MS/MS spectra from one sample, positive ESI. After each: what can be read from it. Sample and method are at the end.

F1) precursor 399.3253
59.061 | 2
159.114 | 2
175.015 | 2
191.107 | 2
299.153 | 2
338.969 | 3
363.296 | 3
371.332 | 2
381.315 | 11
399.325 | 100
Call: Composition C27H43O2+; not identified further. It comes off at 3.4 min.

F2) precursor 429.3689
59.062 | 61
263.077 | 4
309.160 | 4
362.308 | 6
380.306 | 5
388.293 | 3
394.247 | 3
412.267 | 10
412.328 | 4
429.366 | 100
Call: Composition C24H49N2O4+; not identified further. Another ion of the same compound would help confirm this. It comes off at 3.4 min.

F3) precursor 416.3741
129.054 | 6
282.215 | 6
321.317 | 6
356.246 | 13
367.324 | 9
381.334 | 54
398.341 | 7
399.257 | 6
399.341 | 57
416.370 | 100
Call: No annotation. It comes off at 3.3 min.

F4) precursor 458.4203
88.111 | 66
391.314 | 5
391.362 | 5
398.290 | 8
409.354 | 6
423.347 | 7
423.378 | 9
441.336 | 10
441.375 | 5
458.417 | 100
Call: Best ion formula, uncertain: C27H56NO4+. This scan alone may not settle the call. It comes off at 3.4 min.
Fragment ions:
  m/z 458.417 C27H56NO4+ precursor
  m/z 88.111 C5H14N+

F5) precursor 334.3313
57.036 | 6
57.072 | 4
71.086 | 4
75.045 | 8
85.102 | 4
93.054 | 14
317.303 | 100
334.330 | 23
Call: A weak lead: MG O-16:0, C19H40O3, [M+NH4]+. It comes off at 3.3 min.
Fragment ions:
  m/z 334.330 C19H44NO3+ precursor
  m/z 317.303 C19H41O3+ (loss of NH3)
  m/z 93.054 C3H9O3+
  m/z 75.045 C3H7O2+

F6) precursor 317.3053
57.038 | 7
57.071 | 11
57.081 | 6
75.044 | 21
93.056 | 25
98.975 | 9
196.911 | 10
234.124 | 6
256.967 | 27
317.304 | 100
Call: Composition C19H41O3+; not identified further. It comes off at 3.3 min.

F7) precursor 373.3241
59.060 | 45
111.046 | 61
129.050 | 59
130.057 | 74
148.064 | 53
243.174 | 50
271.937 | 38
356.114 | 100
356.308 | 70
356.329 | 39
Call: Small ions: 59.060 C2H7N2+. It comes off at 3.3 min.

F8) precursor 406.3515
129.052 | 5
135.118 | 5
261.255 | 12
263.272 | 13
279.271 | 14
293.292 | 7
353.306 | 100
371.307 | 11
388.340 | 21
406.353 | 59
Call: Precursor loses H2O to 388.340. Candidate ion formulas, none certain: C22H48NO5+ (score 0.93, explains 47%). Top candidate: [M+H]+ of C22H47NO5. If C22H48NO5+: peaks explained: 388.340 C22H46NO4+, 353.306 C22H41O3+, 263.272 C19H35+. It comes off at 3.3 min.

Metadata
Sample origin: Mus musculus
Material: macrophages
Method: QTOF positive mode
Genotype: RAGE knockout
Treatment: BSA (control)
Dataset: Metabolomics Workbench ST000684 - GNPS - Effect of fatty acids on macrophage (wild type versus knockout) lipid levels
